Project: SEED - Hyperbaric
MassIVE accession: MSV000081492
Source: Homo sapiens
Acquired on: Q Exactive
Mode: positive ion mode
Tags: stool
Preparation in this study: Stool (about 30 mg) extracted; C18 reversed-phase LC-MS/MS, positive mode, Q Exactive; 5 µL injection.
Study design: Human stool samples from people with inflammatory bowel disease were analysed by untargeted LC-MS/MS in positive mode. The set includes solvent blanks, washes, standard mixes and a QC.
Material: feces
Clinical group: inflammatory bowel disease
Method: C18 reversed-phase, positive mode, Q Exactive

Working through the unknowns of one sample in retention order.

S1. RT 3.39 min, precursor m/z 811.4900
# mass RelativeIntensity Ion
87.0442 22 C4H7O2+
89.0598 100 C4H9O2+
103.0390 19 C4H7O3+
131.0705 6 C6H11O3+
133.0860 55 C6H13O3+
177.1121 11 C8H17O4+
C36H75O19+; most likely C36H74O19 as [M+H]+. No structure assigned. Class: Organooxygen compounds. Estimated probability 0.73.
Ranked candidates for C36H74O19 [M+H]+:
- OCCOCCOCCOCCOCCOCCOCCOCCOCCOCCOCCOCCOCCOCCOCCOCCOCCOCCO 0.44
- other 0.56

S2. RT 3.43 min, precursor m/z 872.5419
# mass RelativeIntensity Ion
87.0441 23 C4H7O2+
89.0597 100 C4H9O2+
131.0704 5 C6H11O3+
133.0859 56 C6H13O3+
177.1122 13 C8H17O4+
[M+NH4]+ of C38H78O20, probably OCCOCCOCCOCCOCCOCCOCCOCCOCCOCCOCCOCCOCCOCCOCCOCCOCCOCCOCCO. Class: Organooxygen compounds. Estimated probability 0.73.
Ranked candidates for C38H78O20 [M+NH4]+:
- OCCOCCOCCOCCOCCOCCOCCOCCOCCOCCOCCOCCOCCOCCOCCOCCOCCOCCOCCO 0.73
- other 0.27

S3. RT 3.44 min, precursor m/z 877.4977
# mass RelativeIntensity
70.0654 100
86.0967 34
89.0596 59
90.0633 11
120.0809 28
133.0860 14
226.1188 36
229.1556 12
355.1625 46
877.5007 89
Fragments with one fitting formula: 133.0860 C6H13O3+, 120.0809 C8H10N+, 89.0596 C4H9O2+, 86.0967 C5H12N+, 70.0654 C4H8N+. Often a marker: 120.0809 (phenylalanine immonium), 89.0596 (polyethylene glycol unit), 86.0967 (leucine or isoleucine immonium); isomers are possible. No confident formula. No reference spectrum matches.

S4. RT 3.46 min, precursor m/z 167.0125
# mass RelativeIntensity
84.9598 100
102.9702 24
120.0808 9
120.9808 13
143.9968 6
Likely inorganic or metal-containing ion. Estimated probability 0.80.

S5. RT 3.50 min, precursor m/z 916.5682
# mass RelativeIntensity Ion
87.0441 23 C4H7O2+
89.0597 100 C4H9O2+
131.0703 6 C6H11O3+
133.0859 56 C6H13O3+
177.1122 13 C8H17O4+
[M+NH4]+ of C40H82O21, probably OCCOCCOCCOCCOCCOCCOCCOCCOCCOCCOCCOCCOCCOCCOCCOCCOCCOCCOCCOCCO. Class: Organooxygen compounds. Estimated probability 0.77.
Ranked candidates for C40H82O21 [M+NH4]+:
- OCCOCCOCCOCCOCCOCCOCCOCCOCCOCCOCCOCCOCCOCCOCCOCCOCCOCCOCCOCCO 0.77
- other 0.23

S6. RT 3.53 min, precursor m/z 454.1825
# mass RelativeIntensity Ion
70.0654 9 C4H8N+
86.0965 9 C5H12N+
89.0598 21 C4H9O2+
116.0707 5 C5H10NO2+
133.0858 10 C6H13O3+
167.0852 5 C13H11+
278.1511 100 C17H21NNaO+
279.1541 11
Ion formula probably C23H29NNaO7+. This ion alone may not settle the call. Estimated probability 0.63.

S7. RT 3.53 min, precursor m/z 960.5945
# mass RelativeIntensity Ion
87.0441 25 C4H7O2+
89.0597 100 C4H9O2+
131.0703 6 C6H11O3+
133.0859 54 C6H13O3+
177.1122 12 C8H17O4+
[M+NH4]+ of C42H86O22, probably OCCOCCOCCOCCOCCOCCOCCOCCOCCOCCOCCOCCOCCOCCOCCOCCOCCOCCOCCOCCOCCO. Class: Organooxygen compounds. Estimated probability 0.77.
Ranked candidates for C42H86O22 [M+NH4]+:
- OCCOCCOCCOCCOCCOCCOCCOCCOCCOCCOCCOCCOCCOCCOCCOCCOCCOCCOCCOCCOCCO 0.77
- other 0.23

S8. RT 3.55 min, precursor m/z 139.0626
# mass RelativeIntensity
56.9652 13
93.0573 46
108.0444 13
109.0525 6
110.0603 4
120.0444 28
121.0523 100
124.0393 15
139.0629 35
Neutral losses: H2O to 121.0523, CH2O2 to 93.0573. Fragments with one fitting formula: 124.0393 C6H6NO2+, 108.0444 C6H6NO+. No confident formula. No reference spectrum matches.

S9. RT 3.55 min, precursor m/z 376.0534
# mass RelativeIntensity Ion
132.0420 13 C6H7NNaO+
146.0211 10 C6H5NNaO2+
160.0369 55 C7H7NNaO2+
161.0446 8 C7H8NNaO2+•
192.0089 65
308.0456 16
309.0522 5
356.0477 75 C15H12FN3NaO3S+ (loss of HF)
357.0504 8
376.0540 100 precursor
[M+Na]+ of C15H13F2N3O3S, probably 4'-O-Demethyl pantoprazole sulfide, COc1c(CSc2nc3ccc(OC(F)F)cc3[nH]2)[nH]ccc1=O. Class: Benzimidazoles. Estimated probability 0.76.
Ranked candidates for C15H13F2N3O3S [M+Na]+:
- 4'-O-Demethyl pantoprazole sulfide, COc1c(CSc2nc3ccc(OC(F)F)cc3[nH]2)[nH]ccc1=O 0.76
- COc1c[nH]c(CSc2nc3ccc(OC(F)F)cc3[nH]2)cc1=O (in silico) 0.03
- other 0.21

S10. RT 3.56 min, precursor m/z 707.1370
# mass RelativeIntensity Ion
86.0964 9 C5H12N+
89.0596 6
110.0599 16 C6H8NO+
126.0550 14 C6H8NO2+
138.0548 25 C7H8NO2+
156.0656 10
170.0270 22
185.0519 8
354.0721 100
355.0766 8
[2M+H]+ of C15H13F2N3O3S; best candidate, uncertain: 4'-O-Demethyl pantoprazole sulfide, COc1c(CSc2nc3ccc(OC(F)F)cc3[nH]2)[nH]ccc1=O. This ion alone may not settle the call. Estimated probability 0.64.

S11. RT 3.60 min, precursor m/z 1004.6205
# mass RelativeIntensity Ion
87.0441 29 C4H7O2+
89.0597 100 C4H9O2+
131.0704 6 C6H11O3+
133.0859 56 C6H13O3+
177.1122 13 C8H17O4+
447.3439 6
[M+NH4]+ of C44H90O23, probably OCCOCCOCCOCCOCCOCCOCCOCCOCCOCCOCCOCCOCCOCCOCCOCCOCCOCCOCCOCCOCCOCCO. Class: Organooxygen compounds. Estimated probability 0.75.
Ranked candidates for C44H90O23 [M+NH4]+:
- OCCOCCOCCOCCOCCOCCOCCOCCOCCOCCOCCOCCOCCOCCOCCOCCOCCOCCOCCOCCOCCOCCO 0.75
- other 0.25

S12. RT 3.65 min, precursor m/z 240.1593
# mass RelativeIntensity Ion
89.0598 4
107.0491 6 C7H7O+
117.0695 4 C9H9+
159.1169 34 C12H15+ (loss of CH7NO3)
163.0754 54 C10H11O2+ (loss of C3H11NO)
205.1224 100 C13H17O2+ (loss of H2O + NH3)
206.1257 6
222.1489 7 C13H20NO2+ (loss of H2O)
240.1593 7 precursor
[M+NH4]+ of C13H18O3, probably 2-Hydroxyibuprofen, CC(C(=O)O)c1ccc(CC(C)(C)O)cc1. Class: Phenylpropanoic acids. Estimated probability 0.82.
Ranked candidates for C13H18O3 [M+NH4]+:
- 2-Hydroxyibuprofen, CC(C(=O)O)c1ccc(CC(C)(C)O)cc1 0.82
- other 0.18

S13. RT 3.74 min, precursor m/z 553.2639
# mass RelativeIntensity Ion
89.0597 17 C4H9O2+
135.0804 100 C9H11O+
141.0183 28 C6H5O4+
161.0962 48 C11H13O+
185.0961 25 C13H13O+
187.1122 13 C13H15O+
281.1893 28 C20H25O+
305.1892 35
323.2001 47 C22H27O2+
341.2118 14 C22H29O3+
C28H41O11+; most likely C28H40O11 as [M+H]+. No structure assigned. Class: Steroids and steroid derivatives. Estimated probability 0.78.
Ranked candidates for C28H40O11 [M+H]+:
- CC1CC2C(C(O)CC3(C)C2CCC3(O)C(O)COC2OC(C(=O)O)C(O)C(O)C2O)C2(C)C=CC(=O)C=C12 (in silico) 0.16
- other 0.84

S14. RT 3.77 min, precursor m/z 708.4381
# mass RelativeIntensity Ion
57.0340 6 C3H5O+
73.0287 4 C3H5O2+
86.0966 8
87.0441 14 C4H7O2+
89.0597 66 C4H9O2+
101.0597 100 C5H9O2+
133.0859 31 C6H13O3+
177.1120 5 C8H17O4+
C31H66NO16+; most likely C31H62O16 as [M+NH4]+. No structure assigned. Estimated probability 0.86.
Ranked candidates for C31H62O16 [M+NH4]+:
- CCOC(=O)CCOCCOCCOCCOCCOCCOCCOCCOCCOCCOCCOCCOCCOCCO (in silico) 0.14
- OCCOCCOCCOCCOCCOCCOCCOCCOCCOCCOCCOCCOCCOCCOCC1CO1 0.04
- CCC(=O)OCCOCCOCCOCCOCCOCCOCCOCCOCCOCCOCCOCCOCCOCCO (in silico) 0.03
- other 0.79

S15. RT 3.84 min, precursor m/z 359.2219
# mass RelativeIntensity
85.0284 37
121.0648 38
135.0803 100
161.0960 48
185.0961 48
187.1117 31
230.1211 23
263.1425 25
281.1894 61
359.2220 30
Fragments with one fitting formula: 135.0803 C9H11O+, 121.0648 C8H9O+, 85.0284 C4H5O2+. No confident formula. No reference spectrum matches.

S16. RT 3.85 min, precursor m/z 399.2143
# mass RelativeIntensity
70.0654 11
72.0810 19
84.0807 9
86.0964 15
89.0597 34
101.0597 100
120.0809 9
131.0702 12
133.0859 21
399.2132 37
Fragments with one fitting formula: 133.0859 C6H13O3+, 131.0702 C6H11O3+, 120.0809 C8H10N+, 101.0597 C5H9O2+, 89.0597 C4H9O2+, 86.0964 C5H12N+, 84.0807 C5H10N+, 72.0810 C4H10N+, 70.0654 C4H8N+. Often a marker: 133.0859 (polyethylene glycol unit), 89.0597 (polyethylene glycol unit), 86.0964 (leucine or isoleucine immonium); isomers are possible. No confident formula. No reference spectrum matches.

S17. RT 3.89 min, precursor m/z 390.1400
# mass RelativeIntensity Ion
70.0654 19 C4H8N+
86.0963 4 C5H12N+
113.1073 58 C6H13N2+
141.1385 100 C8H17N2+
149.0235 4
390.1400 54 precursor
[M+H]+ of C20H24ClN3OS; best candidate, uncertain: 7-hydroxyprochlorperazine, CN1CCN(CCCN2c3ccc(O)cc3Sc3ccc(Cl)cc32)CC1. Class: Benzothiazines. Estimated probability 0.58.
Ranked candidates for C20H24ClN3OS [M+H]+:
- 7-hydroxyprochlorperazine, CN1CCN(CCCN2c3ccc(O)cc3Sc3ccc(Cl)cc32)CC1 0.58
- CN1CCN(CCCN2c3ccccc3[S+]([O-])c3ccc(Cl)cc32)CC1 0.08
- other 0.34

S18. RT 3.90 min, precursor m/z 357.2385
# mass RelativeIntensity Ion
62.0605 37 C2H8NO+
84.0809 100 C5H10N+
89.0597 27
90.9767 27
126.0549 39 C6H8NO2+
129.1023 15 C6H13N2O+
130.0863 43 C6H12NO2+
138.0548 23 C7H8NO2+
156.0654 19 C7H10NO3+
357.2391 23 precursor
C18H33N2O5+; most likely C18H32N2O5 as [M+H]+. No structure assigned. Class: Carboxylic acids and derivatives. Estimated probability 0.86.

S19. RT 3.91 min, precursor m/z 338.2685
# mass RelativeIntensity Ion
62.0605 100 C2H8NO+
67.0547 11 C5H7+
84.0809 11 C5H10N+
86.0964 9 C5H12N+
107.0856 11 C8H11+
196.1327 37 C11H18NO2+
214.1435 50 C11H20NO3+
240.1952 9 C14H26NO2+ (loss of C6H10O)
320.2587 79 C20H34NO2+ (loss of H2O)
338.2688 20 precursor
A weak lead: NAE 18:3;O, C20H35NO3, [M+H]+. Estimated probability 0.69.

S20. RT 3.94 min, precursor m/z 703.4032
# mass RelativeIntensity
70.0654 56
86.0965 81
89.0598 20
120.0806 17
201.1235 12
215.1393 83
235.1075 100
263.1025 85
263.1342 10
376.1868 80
Fragments with one fitting formula: 120.0806 C8H10N+, 89.0598 C4H9O2+, 86.0965 C5H12N+, 70.0654 C4H8N+. Often a marker: 120.0806 (phenylalanine immonium), 89.0598 (polyethylene glycol unit), 86.0965 (leucine or isoleucine immonium); isomers are possible. No confident formula. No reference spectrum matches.

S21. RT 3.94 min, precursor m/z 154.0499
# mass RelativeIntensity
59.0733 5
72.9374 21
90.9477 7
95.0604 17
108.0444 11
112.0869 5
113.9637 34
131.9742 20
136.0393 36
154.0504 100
[M+H]+ of C7H7NO3; a weak lead is 5-Aminosalicylic acid, Nc1ccc(O)c(C(=O)O)c1 or something close to it.

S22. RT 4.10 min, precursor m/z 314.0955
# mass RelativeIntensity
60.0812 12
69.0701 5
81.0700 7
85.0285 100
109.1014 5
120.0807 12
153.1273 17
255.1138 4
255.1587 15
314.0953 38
Formula candidates: C16H16N3O2S+ (82% of fragment height). The first would be C16H15N3O2S as [M+H]+. If C16H16N3O2S+: main product ions: 255.1138 C15H15N2O2+, 120.0807 C8H10N+, 85.0285 C4H5O2+, 81.0700 C6H9+, 69.0701 C5H9+. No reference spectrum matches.

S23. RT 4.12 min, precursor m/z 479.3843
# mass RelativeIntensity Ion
126.0220 100
199.1482 19 C15H19+
208.0639 32
209.1326 37 C16H17+
213.1635 20 C16H21+
227.1434 31 C16H19O+
319.2421 46
337.2522 89
462.2676 90
479.3868 19 precursor
Ion formula probably C28H51N2O4+. Estimated probability 0.50.
Ranked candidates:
- Putrescine-CA, CC(CCC(=O)NCCCCN)C1CCC2C3C(O)CC4CC(O)CCC4(C)C3CC(O)C12C as [M+H]+ 0.16
- CC(CCC(=O)NCC1CC1)C1CCC2C3C(O)CC4CC(O)CCC4(C)C3CC(O)C12C as [M+NH4]+ 0.09
- other 0.75

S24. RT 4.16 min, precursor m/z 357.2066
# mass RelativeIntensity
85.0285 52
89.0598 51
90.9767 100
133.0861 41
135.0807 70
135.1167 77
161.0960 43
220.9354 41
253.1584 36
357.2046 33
Fragments with one fitting formula: 135.1167 C10H15+, 135.0807 C9H11O+, 133.0861 C6H13O3+, 89.0598 C4H9O2+, 85.0285 C4H5O2+. Often a marker: 133.0861 (polyethylene glycol unit), 89.0598 (polyethylene glycol unit); isomers are possible. No confident formula. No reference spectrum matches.

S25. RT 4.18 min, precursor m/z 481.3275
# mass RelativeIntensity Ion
76.0393 16 C2H6NO2+
227.1425 23 C16H19O+
253.1586 17 C18H21O+
317.2260 39 C24H29+
335.2366 100 C24H31O+
353.2490 31 C24H33O2+
410.2691 38 C26H36NO3+ (loss of H9NO3)
428.2797 57 C26H38NO4+ (loss of 2 H2O + NH3)
446.2896 89 C26H40NO5+ (loss of H2O + NH3)
464.3015 34 C26H42NO6+ (loss of NH3)
[M+NH4]+ of C26H41NO6; best candidate, uncertain: 7-oxo-glycodeoxycholate, CC(CCC(=O)NCC(=O)O)C1CCC2C3C(=O)CC4CC(O)CCC4(C)C3CC(O)C12C. Class: Steroids and steroid derivatives. Estimated probability 0.60.
Ranked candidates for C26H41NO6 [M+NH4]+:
- 7-oxo-glycodeoxycholate, CC(CCC(=O)NCC(=O)O)C1CCC2C3C(=O)CC4CC(O)CCC4(C)C3CC(O)C12C 0.60
- other 0.40

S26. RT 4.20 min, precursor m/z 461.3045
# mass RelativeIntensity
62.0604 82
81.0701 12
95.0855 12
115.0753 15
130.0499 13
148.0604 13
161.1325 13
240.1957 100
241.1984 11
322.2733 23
Fragments with one fitting formula: 161.1325 C12H17+, 130.0499 C5H8NO3+, 115.0753 C6H11O2+, 95.0855 C7H11+, 81.0701 C6H9+, 62.0604 C2H8NO+. Formula candidates: C23H45N2O5S+ (100% of fragment height). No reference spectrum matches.

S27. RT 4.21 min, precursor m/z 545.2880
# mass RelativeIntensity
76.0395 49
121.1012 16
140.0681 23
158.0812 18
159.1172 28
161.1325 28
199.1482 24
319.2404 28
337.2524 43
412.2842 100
Fragments with one fitting formula: 161.1325 C12H17+, 159.1172 C12H15+, 158.0812 C7H12NO3+, 121.1012 C9H13+, 76.0395 C2H6NO2+. No confident formula. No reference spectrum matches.

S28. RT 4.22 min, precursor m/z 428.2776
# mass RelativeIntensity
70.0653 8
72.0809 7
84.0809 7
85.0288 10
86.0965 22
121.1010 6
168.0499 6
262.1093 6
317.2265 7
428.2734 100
Fragments with one fitting formula: 121.1010 C9H13+, 86.0965 C5H12N+, 85.0288 C4H5O2+, 84.0809 C5H10N+, 72.0809 C4H10N+, 70.0653 C4H8N+. Often a marker: 86.0965 (leucine or isoleucine immonium), 84.0809 (lysine or pipecolate immonium), 70.0653 (proline immonium); isomers are possible. Formula candidates: C19H43NO7P+ (65% of fragment height). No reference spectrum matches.

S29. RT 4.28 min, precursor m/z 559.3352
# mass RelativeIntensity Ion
84.0809 4 C5H10N+
86.0966 3 C5H12N+
151.0485 15 C5H8N2NaO2+
152.0318 10 C5H7NNaO3+
166.0536 3 C11H6N2+•
168.0492 7
169.0587 13 C5H10N2NaO3+
413.2672 7
542.3103 3 C29H45NNaO7+ (loss of NH3)
559.3349 100 precursor
Likely Gln-CA, CC(CCC(=O)NC(CCC(N)=O)C(=O)O)C1CCC2C3C(O)CC4CC(O)CCC4(C)C3CC(O)C12C or a close isomer (C29H48N2O7, [M+Na]+). Class: Steroids and steroid derivatives. Estimated probability 0.84.
Ranked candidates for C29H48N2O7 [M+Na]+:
- Gln-CA, CC(CCC(=O)NC(CCC(N)=O)C(=O)O)C1CCC2C3C(O)CC4CC(O)CCC4(C)C3CC(O)C12C 0.10
- other 0.90

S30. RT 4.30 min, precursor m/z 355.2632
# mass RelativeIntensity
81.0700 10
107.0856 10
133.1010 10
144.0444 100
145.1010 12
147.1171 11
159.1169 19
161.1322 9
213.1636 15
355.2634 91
C24H35O2+; most likely C24H38O4 as [M+H-2H2O]+. No structure assigned.

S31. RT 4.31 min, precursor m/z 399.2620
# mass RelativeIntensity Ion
70.0654 7 C4H8N+
71.0857 4 C5H11+
84.0809 8 C5H10N+
85.0284 6 C4H5O2+
86.0965 14 C5H12N+
144.0442 4 C9H6NO+
200.1284 6 C10H18NO3+
226.1798 8 C13H24NO2+
243.2071 5 C13H27N2O2+
399.2616 100 precursor
Ion formula probably C22H36N2NaO3+. This ion alone may not settle the call. Estimated probability 0.81.

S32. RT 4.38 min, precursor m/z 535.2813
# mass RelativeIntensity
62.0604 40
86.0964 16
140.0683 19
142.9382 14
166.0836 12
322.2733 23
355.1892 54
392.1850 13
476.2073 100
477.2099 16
Neutral losses: C3H9N to 476.2073. Fragments with one fitting formula: 86.0964 C5H12N+, 62.0604 C2H8NO+. Often a marker: 86.0964 (leucine or isoleucine immonium); isomers are possible. No confident formula. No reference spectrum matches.

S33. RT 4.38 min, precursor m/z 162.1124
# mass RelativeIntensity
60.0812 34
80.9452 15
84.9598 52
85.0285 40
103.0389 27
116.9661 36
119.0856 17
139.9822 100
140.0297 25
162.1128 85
The ion is C7H16NO3+. Some main peaks are unassigned, so the spectrum may be mixed.

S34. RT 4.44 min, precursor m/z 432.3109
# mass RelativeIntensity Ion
76.0396 71 C2H6NO2+
81.0702 24 C6H9+
118.0862 27 C5H12NO2+
146.0269 38
158.0816 24 C7H12NO3+
161.1327 27 C12H17+
175.1482 22 C13H19+
321.2579 28 C24H33+
339.2693 36 C24H35O+ (loss of C2H7NO3)
414.3004 100 C26H40NO3+ (loss of H2O)
Likely Glycoursodeoxycholic acid, CC(CCC(=O)NCC(=O)O)C1CCC2C3C(O)CC4CC(O)CCC4(C)C3CCC12C or a close isomer (C26H43NO5, [M+H-H2O]+). Class: Steroids and steroid derivatives. Estimated probability 0.90.
Ranked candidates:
- Glycoursodeoxycholic acid, CC(CCC(=O)NCC(=O)O)C1CCC2C3C(O)CC4CC(O)CCC4(C)C3CCC12C as [M+H-H2O]+ 0.35
- CC(CCC(=O)NCC(=O)O)C1CCC2C3CC=C4CC(O)CCC4(C)C3CCC12C as [M+H]+ 0.09
- glycodeoxycholic acid, CC(CCC(=O)NCC(=O)O)C1CCC2C3CCC4CC(O)CCC4(C)C3CC(O)C12C as [M+H-H2O]+ 0.08
- Glycohyodeoxycholic acid, CC(CCC(=O)NCC(=O)O)C1CCC2C3CC(O)C4CC(O)CCC4(C)C3CCC12C as [M+H-H2O]+ 0.05
- other 0.43
